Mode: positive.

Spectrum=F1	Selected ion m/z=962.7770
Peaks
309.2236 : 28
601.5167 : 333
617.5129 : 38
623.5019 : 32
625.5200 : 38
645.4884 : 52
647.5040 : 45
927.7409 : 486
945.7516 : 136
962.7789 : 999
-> Neutral losses: NH3 to 945.7516, H2O + NH3 to 927.7409. Retention time: 553 s.

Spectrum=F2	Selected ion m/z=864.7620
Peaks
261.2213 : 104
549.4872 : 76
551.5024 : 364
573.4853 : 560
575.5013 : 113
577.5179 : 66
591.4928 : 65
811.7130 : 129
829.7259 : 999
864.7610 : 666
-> Ion C53H102NO7+, likely [M+NH4]+ of C53H98O7; structure open. Class: Glycerolipids. Retention time: 556 s.
Assigned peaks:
  261.2213 = C18H29O+
  549.4872 = C35H65O4+
  551.5024 = C35H67O4+
  575.5013 = C37H67O4+
  577.5179 = C37H69O4+
  829.7259 = C53H97O6+ (loss of H2O + NH3)
  864.7610 = C53H102NO7+ precursor

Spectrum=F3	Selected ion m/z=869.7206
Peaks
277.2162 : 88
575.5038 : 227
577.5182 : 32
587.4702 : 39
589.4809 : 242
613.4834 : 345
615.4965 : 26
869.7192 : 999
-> Best ion formula, uncertain: C55H97O7+. Retention time: 556 s.
Assigned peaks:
  277.2162 = C18H29O2+
  575.5038 = C37H67O4+
  577.5182 = C37H69O4+
  587.4702 = C37H63O5+
  589.4809 = C37H65O5+
  613.4834 = C39H65O5+
  615.4965 = C39H67O5+
  869.7192 = C55H97O7+ precursor

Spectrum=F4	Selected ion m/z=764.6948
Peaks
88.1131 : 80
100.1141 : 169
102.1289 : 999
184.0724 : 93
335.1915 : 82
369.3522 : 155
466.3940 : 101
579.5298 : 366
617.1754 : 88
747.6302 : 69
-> By mass alone: 102.1289 C6H16N+, 88.1131 C5H14N+. Retention time: 563 s.

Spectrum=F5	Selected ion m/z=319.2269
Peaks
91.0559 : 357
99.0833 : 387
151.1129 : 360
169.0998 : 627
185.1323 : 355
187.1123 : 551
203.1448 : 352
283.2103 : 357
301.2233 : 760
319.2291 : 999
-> The ion is C20H31O3+. Retention time: 567 s.

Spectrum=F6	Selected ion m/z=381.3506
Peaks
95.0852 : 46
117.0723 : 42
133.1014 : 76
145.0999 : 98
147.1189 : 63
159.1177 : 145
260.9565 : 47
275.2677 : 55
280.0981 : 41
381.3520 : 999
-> Best ion formula, uncertain: C28H45+. Retention time: 567 s.

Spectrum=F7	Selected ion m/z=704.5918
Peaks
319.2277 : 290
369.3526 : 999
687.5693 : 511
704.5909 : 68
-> Probably CE 20:5;O, C47H74O3, as [M+NH4]+. Retention time: 567 s.
Assigned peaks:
  319.2277 = C20H31O3+
  369.3526 = C27H45+
  687.5693 = C47H75O3+ (loss of NH3)
  704.5909 = C47H78NO3+ precursor

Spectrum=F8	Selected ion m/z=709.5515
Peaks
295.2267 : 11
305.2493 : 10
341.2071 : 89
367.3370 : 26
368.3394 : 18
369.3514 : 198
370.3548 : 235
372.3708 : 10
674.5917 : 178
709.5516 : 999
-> The ion is C47H74NaO3+. This ion alone may not settle the call. Retention time: 568 s.

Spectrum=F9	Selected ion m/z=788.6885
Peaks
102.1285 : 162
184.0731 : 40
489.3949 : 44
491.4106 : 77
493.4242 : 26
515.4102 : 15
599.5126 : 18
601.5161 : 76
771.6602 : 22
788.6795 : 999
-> By mass alone: 102.1285 C6H16N+. Retention time: 568 s.

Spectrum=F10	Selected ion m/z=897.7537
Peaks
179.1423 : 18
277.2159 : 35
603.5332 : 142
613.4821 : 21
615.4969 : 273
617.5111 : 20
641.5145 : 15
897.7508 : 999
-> Best ion formula, uncertain: C57H101O7+. Retention time: 568 s.
Assigned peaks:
  179.1423 = C12H19O+
  277.2159 = C18H29O2+
  603.5332 = C39H71O4+
  613.4821 = C39H65O5+
  615.4969 = C39H67O5+
  641.5145 = C41H69O5+
  897.7508 = C57H101O7+ precursor

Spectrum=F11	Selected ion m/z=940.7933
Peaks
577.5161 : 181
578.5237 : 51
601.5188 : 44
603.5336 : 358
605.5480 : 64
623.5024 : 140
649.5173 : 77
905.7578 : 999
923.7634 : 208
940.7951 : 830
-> Best ion formula, uncertain: C59H106NO7+. Retention time: 568 s.
Assigned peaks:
  601.5188 = C39H69O4+
  603.5336 = C39H71O4+
  605.5480 = C39H73O4+
  623.5024 = C41H67O4+
  905.7578 = C59H101O6+ (loss of H2O + NH3)
  940.7951 = C59H106NO7+ precursor

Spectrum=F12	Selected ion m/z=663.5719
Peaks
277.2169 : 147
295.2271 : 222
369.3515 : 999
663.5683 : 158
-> Ion C45H75O3+, likely [M+H]+ of C45H74O3; structure open. Class: Steroids and steroid derivatives. Retention time: 570 s.
Ranked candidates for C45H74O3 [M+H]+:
  14% CCCCCc1oc(CCCCCCC(=O)OC2CCC3(C)C(=CCC4C3CCC3(C)C(C(C)CCCC(C)C)CCC43)C2)c(C)c1C
  86% not listed
Assigned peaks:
  277.2169 = C18H29O2+
  295.2271 = C18H31O3+
  369.3515 = C27H45+
  663.5683 = C45H75O3+ precursor

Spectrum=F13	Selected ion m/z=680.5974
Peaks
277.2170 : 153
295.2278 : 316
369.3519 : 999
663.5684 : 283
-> Tentatively CCCc1oc(CCCCCCCCC(=O)OC2CCC3(C)C(=CCC4C3CCC3(C)C(C(C)CCCC(C)C)CCC43)C2)c(C)c1C or a related isomer (C45H74O3, [M+NH4]+). Class: Steroids and steroid derivatives. Retention time: 570 s.
Ranked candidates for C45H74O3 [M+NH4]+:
  14% CCCCCc1oc(CCCCCCC(=O)OC2CCC3(C)C(=CCC4C3CCC3(C)C(C(C)CCCC(C)C)CCC43)C2)c(C)c1C
  10% CCCc1oc(CCCCCCCCC(=O)OC2CCC3(C)C(=CCC4C3CCC3(C)C(C(C)CCCC(C)C)CCC43)C2)c(C)c1C
  76% not listed
Assigned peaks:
  277.2170 = C18H29O2+
  295.2278 = C18H31O3+
  369.3519 = C27H45+
  663.5684 = C45H75O3+ (loss of NH3)

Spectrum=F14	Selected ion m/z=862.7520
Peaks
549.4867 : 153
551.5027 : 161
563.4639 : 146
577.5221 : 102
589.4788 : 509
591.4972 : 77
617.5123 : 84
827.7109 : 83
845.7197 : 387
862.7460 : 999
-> The ion is C53H100NO7+. Class: Glycerolipids. Retention time: 571 s.
Assigned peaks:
  549.4867 = C35H65O4+
  551.5027 = C35H67O4+
  577.5221 = C37H69O4+
  591.4972 = C37H67O5+
  617.5123 = C39H69O5+
  827.7109 = C53H95O6+ (loss of H2O + NH3)
  845.7197 = C53H97O7+ (loss of NH3)
  862.7460 = C53H100NO7+ precursor

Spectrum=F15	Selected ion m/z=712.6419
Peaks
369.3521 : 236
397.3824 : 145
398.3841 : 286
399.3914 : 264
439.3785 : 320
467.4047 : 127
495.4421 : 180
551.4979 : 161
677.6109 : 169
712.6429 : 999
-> Best ion formula, uncertain: C43H86NO6+. Retention time: 572 s.

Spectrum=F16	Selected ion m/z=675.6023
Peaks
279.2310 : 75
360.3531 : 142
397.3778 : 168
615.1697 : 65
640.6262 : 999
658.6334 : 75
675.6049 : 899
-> Best ion formula, uncertain: C47H79O2+. A better scan would help confirm this. Much of the strong signal is not assigned to this ion. Retention time: 577 s.

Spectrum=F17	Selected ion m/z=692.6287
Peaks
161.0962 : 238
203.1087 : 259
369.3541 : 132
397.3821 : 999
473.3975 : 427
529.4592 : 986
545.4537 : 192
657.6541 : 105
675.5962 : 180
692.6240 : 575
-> Tentative formulas, best first: C42H82N3O4+ (47% of fragment height). Retention time: 577 s.

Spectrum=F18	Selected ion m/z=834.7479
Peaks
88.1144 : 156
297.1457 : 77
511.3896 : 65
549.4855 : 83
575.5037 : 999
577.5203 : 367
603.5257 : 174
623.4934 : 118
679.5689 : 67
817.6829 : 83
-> Ion C52H100NO6+, likely [M+NH4]+ of C52H96O6; structure open. A better scan would help confirm this. Retention time: 578 s.
Assigned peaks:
  549.4855 = C35H65O4+
  575.5037 = C37H67O4+
  577.5203 = C37H69O4+
  603.5257 = C38H69NO4+•

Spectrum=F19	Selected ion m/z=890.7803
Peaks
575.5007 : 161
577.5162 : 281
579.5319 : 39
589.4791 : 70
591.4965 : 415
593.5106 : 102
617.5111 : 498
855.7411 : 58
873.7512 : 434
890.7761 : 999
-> The ion is C55H104NO7+. A better scan would help confirm this. Retention time: 579 s.

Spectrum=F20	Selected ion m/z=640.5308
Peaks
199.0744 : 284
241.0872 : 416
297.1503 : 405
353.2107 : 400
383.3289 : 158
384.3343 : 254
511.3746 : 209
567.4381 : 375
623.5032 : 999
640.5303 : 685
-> Best ion formula, uncertain: C41H70NO4+. This ion alone may not settle the call. Retention time: 580 s.
Assigned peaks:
  241.0872 = C15H13O3+
  297.1503 = C19H21O3+
  623.5032 = C41H67O4+ (loss of NH3)
  640.5303 = C41H70NO4+ precursor

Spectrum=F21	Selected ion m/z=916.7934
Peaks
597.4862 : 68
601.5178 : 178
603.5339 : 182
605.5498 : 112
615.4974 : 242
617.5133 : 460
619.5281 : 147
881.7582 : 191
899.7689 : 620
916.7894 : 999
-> Neutral losses: NH3 to 899.7689, H2O + NH3 to 881.7582. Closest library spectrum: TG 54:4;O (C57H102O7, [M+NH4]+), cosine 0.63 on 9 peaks; too weak to name it. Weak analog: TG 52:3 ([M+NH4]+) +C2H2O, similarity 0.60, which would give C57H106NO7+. Retention time: 581 s.

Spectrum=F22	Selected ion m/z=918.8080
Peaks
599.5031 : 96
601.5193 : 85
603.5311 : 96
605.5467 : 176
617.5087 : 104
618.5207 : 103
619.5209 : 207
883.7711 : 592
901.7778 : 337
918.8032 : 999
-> Best ion formula, uncertain: C57H106NO7+. The selected precursor is its M+2 isotope peak. Retention time: 582 s.

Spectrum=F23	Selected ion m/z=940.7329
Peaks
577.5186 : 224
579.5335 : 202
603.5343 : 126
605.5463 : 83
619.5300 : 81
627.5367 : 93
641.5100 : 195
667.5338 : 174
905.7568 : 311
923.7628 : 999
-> The ion is C61H98NO6+. Retention time: 582 s.

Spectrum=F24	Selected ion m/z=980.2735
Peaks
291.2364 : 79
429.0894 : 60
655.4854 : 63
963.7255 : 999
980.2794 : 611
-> Likely siloxane background ion. A better scan would help confirm this. Retention time: 583 s.

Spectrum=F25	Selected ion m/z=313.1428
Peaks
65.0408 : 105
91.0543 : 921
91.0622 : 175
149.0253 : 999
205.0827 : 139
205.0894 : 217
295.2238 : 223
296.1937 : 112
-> The ion is C19H21O4+. A better scan would help confirm this. Much of the strong signal is not assigned to this ion. Retention time: 587 s.

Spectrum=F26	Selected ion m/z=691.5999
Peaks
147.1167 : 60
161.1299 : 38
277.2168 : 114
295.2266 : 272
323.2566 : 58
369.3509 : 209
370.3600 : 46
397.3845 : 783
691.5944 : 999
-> By mass alone: 147.1167 C11H15+. Tentative formulas, best first: C45H80NaO3+ (81% of fragment height). Retention time: 588 s.

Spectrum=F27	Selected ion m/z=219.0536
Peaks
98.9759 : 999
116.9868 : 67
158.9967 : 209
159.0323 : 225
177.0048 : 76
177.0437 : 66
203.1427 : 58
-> Likely metal adduct ion. Retention time: 593 s.

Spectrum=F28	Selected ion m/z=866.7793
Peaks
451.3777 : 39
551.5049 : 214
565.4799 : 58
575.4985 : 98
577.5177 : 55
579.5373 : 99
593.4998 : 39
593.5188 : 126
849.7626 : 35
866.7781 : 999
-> Best ion formula, uncertain: C53H104NO7+. Retention time: 596 s.
Assigned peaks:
  451.3777 = C28H51O4+
  551.5049 = C35H67O4+
  577.5177 = C37H69O4+
  579.5373 = C37H71O4+
  593.4998 = C36H67NO5+•
  593.5188 = C37H69O5+
  866.7781 = C53H104NO7+ precursor

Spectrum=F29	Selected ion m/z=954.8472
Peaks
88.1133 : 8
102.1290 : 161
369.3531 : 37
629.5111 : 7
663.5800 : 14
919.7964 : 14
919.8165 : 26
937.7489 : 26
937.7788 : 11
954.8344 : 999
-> Best ion formula, uncertain: C61H112NO6+. A better scan would help confirm this. Retention time: 606 s.

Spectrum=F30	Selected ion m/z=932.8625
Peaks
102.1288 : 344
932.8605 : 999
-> Best ion formula, uncertain: C59H114NO6+. Retention time: 627 s.

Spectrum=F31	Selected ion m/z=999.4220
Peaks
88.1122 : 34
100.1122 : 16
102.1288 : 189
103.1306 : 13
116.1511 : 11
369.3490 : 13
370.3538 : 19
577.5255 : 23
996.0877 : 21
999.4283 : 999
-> By mass alone: 102.1288 C6H16N+, 100.1122 C6H14N+, 88.1122 C5H14N+. Retention time: 633 s.

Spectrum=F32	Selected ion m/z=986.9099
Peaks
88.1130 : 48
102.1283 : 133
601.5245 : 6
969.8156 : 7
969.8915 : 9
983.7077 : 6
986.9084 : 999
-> Best ion formula, uncertain: C63H120NO6+. Retention time: 645 s.
Assigned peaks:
  969.8915 = C63H117O6+ (loss of NH3)
  986.9084 = C63H120NO6+ precursor

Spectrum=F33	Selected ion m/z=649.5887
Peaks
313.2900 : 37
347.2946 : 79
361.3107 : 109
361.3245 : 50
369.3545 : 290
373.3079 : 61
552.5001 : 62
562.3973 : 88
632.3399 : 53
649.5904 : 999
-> A weak lead: CE 18:2, C45H76O2, [M+H]+. A better scan would help confirm this. Retention time: 649 s.
Assigned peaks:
  313.2900 = C23H37+
  347.2946 = C23H39O2+
  361.3107 = C24H41O2+
  369.3545 = C27H45+
  649.5904 = C45H77O2+ precursor

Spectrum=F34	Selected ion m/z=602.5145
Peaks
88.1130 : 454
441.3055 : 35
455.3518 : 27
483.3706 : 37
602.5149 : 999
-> Best ion formula, uncertain: C38H68NO4+. A better scan would help confirm this. Retention time: 678 s.
Ranked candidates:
  9% CCCCCNC(=O)CCCCCCCCCCCCCOC1CC2(C)C(O)CCC2C2CCC3CC(=O)CCC3(C)C12 as [M+H]+
  6% CCCCCCCCCCCCCCCCCCCCCCCCCCCCCc1cc(=O)c2c(O)cc(O)cc2o1 as [M+NH4]+
  85% not listed
Assigned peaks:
  88.1130 = C5H14N+
  602.5149 = C38H68NO4+ precursor

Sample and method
Species: Rattus norvegicus
Method: reversed phase LC-QTOF
Genotype: low capacity runner
Feeding state: Fed
Treatment: caloric restriction 40%
Time: 52 weeks of diet
Material: plasma
Title: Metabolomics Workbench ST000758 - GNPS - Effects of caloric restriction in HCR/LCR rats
